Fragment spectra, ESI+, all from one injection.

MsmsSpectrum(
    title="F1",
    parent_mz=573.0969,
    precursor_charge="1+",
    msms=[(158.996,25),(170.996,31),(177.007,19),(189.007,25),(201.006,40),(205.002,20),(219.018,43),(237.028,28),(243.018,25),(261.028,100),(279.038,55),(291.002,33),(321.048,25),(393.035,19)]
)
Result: Losses from the precursor: C6H12O6 to 393.035. No formula scored well. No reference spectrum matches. tR 21 s.

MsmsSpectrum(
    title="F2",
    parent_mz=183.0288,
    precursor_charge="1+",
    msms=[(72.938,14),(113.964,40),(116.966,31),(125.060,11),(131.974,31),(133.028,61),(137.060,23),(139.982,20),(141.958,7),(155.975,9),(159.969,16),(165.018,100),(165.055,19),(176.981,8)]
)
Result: Ion C8H7O5+, likely [M+H]+ of C8H6O5; structure open. Much of the strong signal is not assigned to this ion. tR 78 s.

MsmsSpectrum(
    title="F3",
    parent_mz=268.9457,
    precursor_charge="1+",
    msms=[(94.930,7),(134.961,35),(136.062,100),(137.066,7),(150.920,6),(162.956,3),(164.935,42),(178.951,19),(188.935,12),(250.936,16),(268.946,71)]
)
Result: Likely inorganic or metal-containing ion. Confidence 0.80. tR 18 s.

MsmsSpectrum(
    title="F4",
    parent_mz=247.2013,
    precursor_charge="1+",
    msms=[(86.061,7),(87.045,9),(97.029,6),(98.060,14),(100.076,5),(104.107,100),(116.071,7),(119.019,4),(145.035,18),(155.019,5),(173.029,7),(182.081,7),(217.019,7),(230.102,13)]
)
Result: Tentative composition C12H27N2O3+. Confidence 0.69. tR 18 s.
Peak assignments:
86.061 C4H8NO+
87.045 C4H7O2+
97.029 C5H5O2+
98.060 C5H8NO+
100.076 C5H10NO+
104.107 C5H14NO+
116.071 C5H10NO2+

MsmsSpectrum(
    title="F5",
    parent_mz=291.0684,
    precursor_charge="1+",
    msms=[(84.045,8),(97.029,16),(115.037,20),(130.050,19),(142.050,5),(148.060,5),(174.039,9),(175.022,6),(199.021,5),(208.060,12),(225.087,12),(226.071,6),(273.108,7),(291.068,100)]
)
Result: Losses from the precursor: C6H8O6 to 115.037. Low-mass fragments fit 148.060 C5H10NO4+, 142.050 C6H8NO3+, 130.050 C5H8NO3+, 97.029 C5H5O2+, 84.045 C4H6NO+. Often a marker: 84.045 (glutamate or glutamine fragment); isomers are possible. No formula scored well. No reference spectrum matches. tR 25 s.

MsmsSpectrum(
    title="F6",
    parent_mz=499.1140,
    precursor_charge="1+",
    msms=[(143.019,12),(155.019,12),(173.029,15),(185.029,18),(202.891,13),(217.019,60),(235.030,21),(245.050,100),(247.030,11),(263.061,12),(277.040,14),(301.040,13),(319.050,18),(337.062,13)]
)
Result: Losses from the precursor: C6H10O5 to 337.062, C6H12O6 to 319.050. No formula scored well. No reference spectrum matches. tR 19 s.

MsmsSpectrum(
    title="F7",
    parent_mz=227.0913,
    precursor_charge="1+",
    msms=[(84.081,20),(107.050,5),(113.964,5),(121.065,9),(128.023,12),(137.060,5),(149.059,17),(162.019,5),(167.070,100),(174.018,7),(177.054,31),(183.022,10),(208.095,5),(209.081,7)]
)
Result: Losses from the precursor: C2H4O2 to 167.070. Low-mass fragments fit 137.060 C8H9O2+, 121.065 C8H9O+, 107.050 C7H7O+, 84.081 C5H10N+. Often a marker: 84.081 (lysine or pipecolate immonium); isomers are possible. No formula scored well. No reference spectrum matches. tR 27 s.

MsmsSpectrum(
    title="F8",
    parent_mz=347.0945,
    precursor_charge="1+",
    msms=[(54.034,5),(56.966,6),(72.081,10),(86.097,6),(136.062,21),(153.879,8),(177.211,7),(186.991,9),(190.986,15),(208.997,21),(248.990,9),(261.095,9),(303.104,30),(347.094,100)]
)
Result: Losses from the precursor: CO2 to 303.104, C3H2O3 to 261.095. Low-mass fragments fit 136.062 C5H6N5+, 54.034 C3H4N+. Often a marker: 136.062 (protonated adenine); isomers are possible. No formula scored well. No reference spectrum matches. tR 27 s.

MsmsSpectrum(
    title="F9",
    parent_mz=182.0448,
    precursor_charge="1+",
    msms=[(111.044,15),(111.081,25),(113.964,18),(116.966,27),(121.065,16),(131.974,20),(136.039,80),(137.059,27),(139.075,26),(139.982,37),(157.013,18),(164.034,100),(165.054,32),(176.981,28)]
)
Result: Ion C8H8NO4+, likely [M+H]+ of C8H7NO4; structure open. Much of the strong signal is not assigned to this ion. tR 38 s.

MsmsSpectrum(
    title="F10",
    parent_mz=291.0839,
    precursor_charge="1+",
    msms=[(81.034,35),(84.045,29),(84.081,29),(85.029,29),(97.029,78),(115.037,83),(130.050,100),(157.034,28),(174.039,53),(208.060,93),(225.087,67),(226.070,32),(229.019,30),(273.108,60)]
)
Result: Low-mass fragments fit 130.050 C5H8NO3+, 85.029 C4H5O2+, 84.081 C5H10N+, 84.045 C4H6NO+, 81.034 C5H5O+. Often a marker: 84.081 (lysine or pipecolate immonium), 84.045 (glutamate or glutamine fragment); isomers are possible. No formula scored well. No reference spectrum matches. tR 23 s.

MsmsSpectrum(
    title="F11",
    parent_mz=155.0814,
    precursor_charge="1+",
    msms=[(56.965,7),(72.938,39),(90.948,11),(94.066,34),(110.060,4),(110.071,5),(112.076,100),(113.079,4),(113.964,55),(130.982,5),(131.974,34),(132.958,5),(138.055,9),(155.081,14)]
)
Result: Ion C7H11N2O2+, likely [M+H]+ of C7H10N2O2; structure open. tR 26 s.

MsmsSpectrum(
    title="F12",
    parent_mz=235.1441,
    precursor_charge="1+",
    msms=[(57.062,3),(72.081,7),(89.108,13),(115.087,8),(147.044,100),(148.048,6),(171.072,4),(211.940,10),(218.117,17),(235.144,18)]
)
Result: [M+H]+ of C13H18N2O2, probably Coumaroyl putrescin, NCCCCNC(=O)C=Cc1ccc(O)cc1. Likely class: Cinnamic acids and derivatives. Confidence 0.88. tR 62 s.
Peak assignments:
72.081 C4H10N+ from *CCCCN
89.108 C4H13N2+ from *NCCCCN
115.087 C5H11N2O+ from *C(=O)NCCCCN
147.044 C9H7O2+ coumaroyl acylium
218.117 C13H16NO2+
235.144 precursor
Structure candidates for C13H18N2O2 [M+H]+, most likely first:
Coumaroyl putrescin, NCCCCNC(=O)C=Cc1ccc(O)cc1, p=0.88
something else, p=0.12

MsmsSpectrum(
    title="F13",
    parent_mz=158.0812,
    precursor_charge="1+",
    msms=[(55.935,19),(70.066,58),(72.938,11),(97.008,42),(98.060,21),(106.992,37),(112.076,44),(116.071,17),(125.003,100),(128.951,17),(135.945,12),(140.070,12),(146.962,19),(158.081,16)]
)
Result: Ion formula C7H12NO3+; adduct and structure open. Much of the strong signal is not assigned to this ion. tR 32 s.

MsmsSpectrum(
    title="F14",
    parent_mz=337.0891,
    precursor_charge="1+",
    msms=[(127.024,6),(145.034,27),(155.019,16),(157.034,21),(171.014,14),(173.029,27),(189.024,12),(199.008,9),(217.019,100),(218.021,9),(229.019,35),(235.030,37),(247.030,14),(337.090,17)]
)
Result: Tentative composition C14H18NaO8+. Another ion of the same compound would help confirm this. Much of the strong signal is not assigned to this ion. tR 18 s.

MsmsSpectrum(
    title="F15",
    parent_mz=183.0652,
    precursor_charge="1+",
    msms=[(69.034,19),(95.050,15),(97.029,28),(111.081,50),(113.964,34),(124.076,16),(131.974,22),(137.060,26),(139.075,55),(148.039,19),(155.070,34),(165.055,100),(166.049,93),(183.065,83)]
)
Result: Ion C9H11O4+, likely [M+H]+ of C9H10O4; structure open. Confidence 0.84. tR 32 s.
Peak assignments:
69.034 C4H5O+
95.050 C6H7O+
97.029 C5H5O2+
111.081 C7H11O+
137.060 C8H9O2+
139.075 C8H11O2+
155.070 C8H11O3+
165.055 C9H9O3+
183.065 precursor

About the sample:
Mass spectrometer: Q Exactive
Run type: blank
Method: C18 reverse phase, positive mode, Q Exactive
Study: ONR Primary - Stool and Plasma
Keywords: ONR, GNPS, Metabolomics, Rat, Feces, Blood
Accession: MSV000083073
